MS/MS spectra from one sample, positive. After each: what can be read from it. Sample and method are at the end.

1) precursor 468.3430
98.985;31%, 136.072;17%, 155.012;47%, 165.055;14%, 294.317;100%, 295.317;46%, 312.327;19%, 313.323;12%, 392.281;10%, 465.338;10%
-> Best ion formula, uncertain: C23H51NO6P+. Retention 7.2 min.

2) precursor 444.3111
119.050;9% C8H7O+, 121.064;7%, 123.044;31% C7H7O2+, 136.075;100% C8H10NO+, 147.042;23%, 165.054;80%, 166.058;8%, 182.081;36% C9H12NO3+, 183.084;8%, 229.189;10%
-> Tentatively the lipid FA 18:2 amide of tyrosine (C27H41NO4, [M+H]+). A better scan would help confirm this. Confidence 0.53. Retention 7.2 min.

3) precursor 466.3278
105.073;8%, 123.043;6% C7H7O2+, 136.076;53% C8H10NO+, 155.010;23% C3H8O5P+, 165.055;31% C9H9O3+, 182.080;12%, 294.315;100% C20H40N+, 295.316;17%, 312.328;22%, 466.330;9% precursor
-> C23H49NO6P+; most likely C23H48NO6P as [M+H]+. No structure assigned. Confidence 0.74. Retention 7.2 min.

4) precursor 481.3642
135.117;9% C10H15+, 175.148;8% C13H19+, 189.165;9%, 203.180;9%, 215.179;9% C16H23+, 221.189;9%, 229.196;9% C17H25+, 423.363;11% C30H47O+, 441.379;9%, 481.364;100% precursor
-> C30H50NaO3+; most likely C30H50O3 as [M+Na]+. No structure assigned. Confidence 0.84. Retention 7.3 min.

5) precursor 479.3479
121.101;19% C9H13+, 163.148;14% C12H19+, 175.147;21%, 189.163;14% C14H21+, 201.164;24% C15H21+, 219.173;23% C15H23O+, 227.179;16% C17H23+, 421.342;24% C28H46NaO+, 439.355;25%, 479.350;100% precursor
-> Best ion formula, uncertain: C30H48NaO3+. A better scan would help confirm this. Confidence 0.75. Retention 7.4 min.

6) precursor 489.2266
83.049;3%, 104.057;4%, 105.070;100% C8H9+, 105.122;4%, 106.075;11%, 119.050;20% C8H7O+, 148.977;3%, 157.099;4%, 185.011;4%, 249.108;11%
-> Best ion formula, uncertain: C30H33O6+. Another ion of the same compound would help confirm this. Confidence 0.77. Retention 7.5 min.

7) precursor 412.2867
95.087;14%, 104.053;67% C4H10NS+, 105.061;9%, 109.100;8% C8H13+, 133.031;100% C5H9O2S+, 150.058;87% C5H12NO2S+, 152.055;20%, 165.090;11% C10H13O2+, 318.275;16%, 364.283;55% C22H38NO3+
-> Tentatively the lipid FA 18:2 amide of methionine (C23H41NO3S, [M+H]+). Confidence 0.58. Retention 7.6 min.

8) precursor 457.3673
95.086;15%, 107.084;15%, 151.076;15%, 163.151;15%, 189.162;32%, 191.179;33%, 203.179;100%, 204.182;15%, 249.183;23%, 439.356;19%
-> Composition C30H49O3+; not identified further. Retention 7.6 min.

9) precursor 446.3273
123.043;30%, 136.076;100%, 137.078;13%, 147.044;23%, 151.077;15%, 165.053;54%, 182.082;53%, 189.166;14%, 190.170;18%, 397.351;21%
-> Composition C27H44NO4+; not identified further. Retention 7.6 min.

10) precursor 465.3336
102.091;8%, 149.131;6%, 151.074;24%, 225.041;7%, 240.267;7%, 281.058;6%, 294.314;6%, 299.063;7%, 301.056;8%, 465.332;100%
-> Best ion formula, uncertain: C29H46NaO3+. A better scan would help confirm this. Retention 7.7 min.

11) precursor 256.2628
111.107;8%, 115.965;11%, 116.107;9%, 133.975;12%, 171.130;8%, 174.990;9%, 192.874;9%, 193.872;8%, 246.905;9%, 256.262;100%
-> Best ion formula, uncertain: C16H34NO+. Retention 7.7 min.

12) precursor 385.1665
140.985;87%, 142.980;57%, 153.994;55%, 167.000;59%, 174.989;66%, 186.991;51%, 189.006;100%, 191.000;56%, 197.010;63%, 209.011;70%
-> Reads as nickel adduct ion (NiC14H35N2O4S+). Confidence 0.56. Retention 7.8 min.

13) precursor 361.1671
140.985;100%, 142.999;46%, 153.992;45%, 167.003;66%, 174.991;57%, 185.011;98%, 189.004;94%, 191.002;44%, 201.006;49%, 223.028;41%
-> Likely metal adduct ion. Confidence 0.82. Retention 7.9 min.

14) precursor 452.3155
119.088;12%, 120.082;100% C8H10N+, 131.085;15% C10H11+, 166.086;33% C9H12NO2+, 175.145;9%, 188.069;10%, 287.233;13%, 337.209;12%, 343.194;11%, 450.297;43%
-> Probably FA 20:4 amide of phenylalanine, C29H41NO3, as [M+H]+. A better scan would help confirm this. Confidence 0.71. Retention 7.9 min.

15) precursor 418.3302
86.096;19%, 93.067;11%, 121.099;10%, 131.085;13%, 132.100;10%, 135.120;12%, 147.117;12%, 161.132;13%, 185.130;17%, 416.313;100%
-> C26H44NO3+; most likely C26H43NO3 as [M+H]+. No structure assigned. Retention 7.9 min.

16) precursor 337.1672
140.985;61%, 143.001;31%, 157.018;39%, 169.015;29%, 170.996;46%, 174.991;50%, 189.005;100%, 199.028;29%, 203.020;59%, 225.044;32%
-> Likely metal adduct ion. A better scan would help confirm this. Confidence 0.70. Retention 8.0 min.

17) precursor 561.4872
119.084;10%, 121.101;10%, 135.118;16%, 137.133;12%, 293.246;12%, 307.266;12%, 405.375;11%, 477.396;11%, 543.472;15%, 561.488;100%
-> Best ion formula, uncertain: C36H65O4+. Retention 8.0 min.

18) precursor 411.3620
109.102;97% C8H13+, 133.102;87% C10H13+, 135.118;79%, 147.118;81%, 149.134;85%, 161.132;92% C12H17+, 175.148;100% C13H19+, 177.165;82% C13H21+, 189.163;100% C14H21+, 203.179;92% C15H23+
-> C29H47O+; most likely C29H46O as [M+H]+. No structure assigned. Confidence 0.82. Retention 8.1 min.
Structure candidates for C29H46O [M+H]+, most likely first: 29% CC1(C)CCC2CCC3(C)C(=CCC4C5(C)CCC(=O)C(C)(C)C5CCC43C)C2C1; 3% CC1CCC2(C)CCC3(C)C(=CCC4C5(C)CCC(=O)C(C)C5CCC43C)C2C1C; 68% something else

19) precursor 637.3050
337.024;24% C11H15O8P2+, 393.087;29% C15H23O8P2+, 394.092;5%, 469.116;9% C21H27O8P2+, 525.181;36% C25H35O8P2+, 526.182;10%, 581.243;100% C29H43O8P2+, 582.246;28%, 583.251;5%, 637.305;31% precursor
-> Best ion formula, uncertain: C33H51O8P2+. Confidence 0.58. Retention 8.1 min.
Structure candidates for C33H50O8P2 [M+H]+, most likely first: 47% CC(C)(C)c1ccc(OP2(=O)OCC3(CO2)COP(=O)(Oc2ccc(C(C)(C)C)cc2C(C)(C)C)OC3)c(C(C)(C)C)c1; 53% something else

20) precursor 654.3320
337.026;14% C18H10O5P+, 393.085;15% C15H23O8P2+, 469.118;5% C21H27O8P2+, 525.183;31%, 526.185;7%, 581.243;100% C29H43O8P2+, 582.247;30%, 637.305;53% C33H51O8P2+, 638.306;24%, 639.305;5%
-> Best ion formula, uncertain: C33H54NO8P2+. This spectrum alone may not be enough to confirm it. Confidence 0.65. Retention 8.1 min.
Structure candidates for C33H50O8P2 [M+NH4]+, most likely first: 30% CC(C)(C)c1ccc(OP2(=O)OCC3(CO2)COP(=O)(Oc2ccc(C(C)(C)C)cc2C(C)(C)C)OC3)c(C(C)(C)C)c1; 70% something else

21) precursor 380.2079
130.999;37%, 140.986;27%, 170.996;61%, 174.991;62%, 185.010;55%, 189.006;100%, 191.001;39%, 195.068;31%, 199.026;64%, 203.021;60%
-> Likely metal adduct ion. Confidence 0.60. Retention 8.3 min.

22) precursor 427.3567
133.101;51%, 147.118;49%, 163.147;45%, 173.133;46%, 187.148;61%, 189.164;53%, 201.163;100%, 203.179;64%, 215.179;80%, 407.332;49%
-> Ranked ion formulas (unconfirmed): C29H47O2+ 0.68. Assuming C29H47O2+: fragments: 215.179 C16H23+, 203.179 C15H23+, 201.163 C15H21+, 189.164 C14H21+, 187.148 C14H19+, 173.133 C13H17+, 133.101 C10H13+. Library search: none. Retention 8.3 min.

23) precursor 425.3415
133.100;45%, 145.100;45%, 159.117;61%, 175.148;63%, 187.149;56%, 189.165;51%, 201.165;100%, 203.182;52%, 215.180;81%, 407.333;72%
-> Composition C29H45O2+; not identified further. Retention 8.4 min.

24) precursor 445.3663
149.099;11%, 165.092;100% C10H13O2+, 166.092;14%, 177.090;12% C11H13O2+, 191.109;14%, 201.124;11%, 205.123;18% C13H17O2+, 231.134;11%, 384.698;10%, 428.362;28%
-> C29H49O3+; most likely C29H48O3 as [M+H]+. No structure assigned. Class: Prenol lipids. Confidence 0.76. Retention 8.8 min.

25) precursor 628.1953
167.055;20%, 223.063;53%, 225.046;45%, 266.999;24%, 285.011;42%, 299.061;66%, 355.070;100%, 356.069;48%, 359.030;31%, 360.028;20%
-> Likely siloxane background ion. Confidence 0.95. Retention 8.8 min.

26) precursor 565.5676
281.291;19%, 282.279;100% C18H36NO+, 283.279;22%, 284.286;10%, 299.305;15% C18H39N2O+, 300.311;14%, 309.322;10%, 310.312;74% C20H40NO+, 311.316;21%, 327.342;14%
-> [M+H]+ of C36H72N2O2; probably N-[2-(hexadecanoylamino)ethyl]octadecanamide, CCCCCCCCCCCCCCCCCC(=O)NCCNC(=O)CCCCCCCCCCCCCCC or a near isomer. Class: Fatty Acyls. A better scan would help confirm this. Confidence 0.73. Retention 8.9 min.
Structure candidates for C36H72N2O2 [M+H]+, most likely first: 73% N-[2-(hexadecanoylamino)ethyl]octadecanamide, CCCCCCCCCCCCCCCCCC(=O)NCCNC(=O)CCCCCCCCCCCCCCC; 27% something else

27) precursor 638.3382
223.053;42% C11H12O3P+, 271.205;23% C19H27O+, 279.113;43% C15H20O3P+, 335.178;28%, 453.124;42% C21H27O7P2+, 509.186;100% C25H35O7P2+, 510.187;29%, 565.247;40% C29H43O7P2+, 621.310;50% C33H51O7P2+, 622.312;21%
-> Tentatively CC(C)(C)c1ccc(OP2OCC3(CO2)COP(=O)(Oc2ccc(C(C)(C)C)cc2C(C)(C)C)OC3)c(C(C)(C)C)c1 (C33H50O7P2, [M+NH4]+). Confidence 0.53. Retention 9.1 min.
Structure candidates for C33H50O7P2 [M+NH4]+, most likely first: 53% CC(C)(C)c1ccc(OP2OCC3(CO2)COP(=O)(Oc2ccc(C(C)(C)C)cc2C(C)(C)C)OC3)c(C(C)(C)C)c1; 47% something else

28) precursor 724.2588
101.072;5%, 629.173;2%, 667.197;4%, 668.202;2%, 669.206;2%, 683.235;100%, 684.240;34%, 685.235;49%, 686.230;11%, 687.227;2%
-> Ranked ion formulas (unconfirmed): C37H42NO14+ 0.49. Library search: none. Retention 9.1 min.

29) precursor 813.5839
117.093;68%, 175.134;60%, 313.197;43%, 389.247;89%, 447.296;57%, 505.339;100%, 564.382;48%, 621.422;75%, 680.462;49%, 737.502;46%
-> Formula: undetermined. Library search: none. Retention 9.3 min.

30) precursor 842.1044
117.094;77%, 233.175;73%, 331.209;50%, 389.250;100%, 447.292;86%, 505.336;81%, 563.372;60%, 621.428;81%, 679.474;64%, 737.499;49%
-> Formula: undetermined. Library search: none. Retention 9.5 min.

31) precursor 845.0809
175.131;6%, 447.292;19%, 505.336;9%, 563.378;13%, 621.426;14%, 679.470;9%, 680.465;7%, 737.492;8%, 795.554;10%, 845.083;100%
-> Formula: undetermined. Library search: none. Retention 9.5 min.

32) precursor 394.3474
134.097;15%, 184.890;1%, 213.134;1%, 251.166;2%, 261.186;1%, 322.251;15% C23H32N+, 323.259;7% C23H33N+•, 324.262;1%, 378.326;1%, 394.347;100% precursor
-> [M+H]+ of C28H43N; probably DODPA, CC(C)(C)CC(C)(C)c1ccc(Nc2ccc(C(C)(C)CC(C)(C)C)cc2)cc1 or a near isomer. Class: Benzene and substituted derivatives. A better scan would help confirm this. Confidence 0.74. Retention 9.7 min.
Structure candidates for C28H43N [M+H]+, most likely first: 43% DODPA, CC(C)(C)CC(C)(C)c1ccc(Nc2ccc(C(C)(C)CC(C)(C)C)cc2)cc1; 9% CCCCCC(C)(C)c1ccc(Nc2ccc(C(C)(C)CCCCC)cc2)cc1; 3% CCCC(C)C(C)(C)c1ccc(Nc2ccc(C(C)(C)C(C)CCC)cc2)cc1; 45% something else

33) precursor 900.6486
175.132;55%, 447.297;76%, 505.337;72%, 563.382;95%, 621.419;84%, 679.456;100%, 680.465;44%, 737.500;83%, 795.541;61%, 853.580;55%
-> Formula: undetermined. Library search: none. Retention 9.8 min.

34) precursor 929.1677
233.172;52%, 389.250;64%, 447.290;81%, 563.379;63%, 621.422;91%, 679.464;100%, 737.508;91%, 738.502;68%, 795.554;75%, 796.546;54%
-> Formula: undetermined. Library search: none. Retention 10.0 min.

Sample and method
Organism: Mus musculus
MS platform: impact
Health: healthy
Method: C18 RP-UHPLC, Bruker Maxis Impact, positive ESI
Material: caecum tissue
Extract: methanol-water (1:1)
Study: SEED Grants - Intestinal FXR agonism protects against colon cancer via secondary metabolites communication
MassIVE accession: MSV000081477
